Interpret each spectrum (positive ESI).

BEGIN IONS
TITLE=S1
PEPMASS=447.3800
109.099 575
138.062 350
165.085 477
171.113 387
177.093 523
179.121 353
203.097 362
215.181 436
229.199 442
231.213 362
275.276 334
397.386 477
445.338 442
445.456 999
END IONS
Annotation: Unassigned. Elutes at 9.2 min.

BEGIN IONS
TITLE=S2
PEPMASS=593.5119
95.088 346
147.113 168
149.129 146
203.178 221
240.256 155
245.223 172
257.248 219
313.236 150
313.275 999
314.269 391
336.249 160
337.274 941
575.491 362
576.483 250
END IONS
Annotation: Best ion formula, uncertain: C37H69O5+. Elutes at 9.2 min.

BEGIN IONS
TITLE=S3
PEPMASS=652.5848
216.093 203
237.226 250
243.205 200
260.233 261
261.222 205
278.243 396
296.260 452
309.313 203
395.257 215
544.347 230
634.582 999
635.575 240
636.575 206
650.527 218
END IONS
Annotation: Best ion formula, uncertain: C40H78NO5+. Some main peaks are unassigned, so the spectrum may be mixed. Elutes at 9.5 min.

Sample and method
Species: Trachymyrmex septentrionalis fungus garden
Instrument: maXis
Sample: extract: dichloromethane-methanol 2:1; method: reverse phase C18, ESI positive, maXis Q-TOF; latitude and longitude as deposited: 32.55 N, 82.12 W; material: fungus garden
Dataset: IIN - Fungus-growing T. septentrionalis Gardens Extracts LC-MS/MS
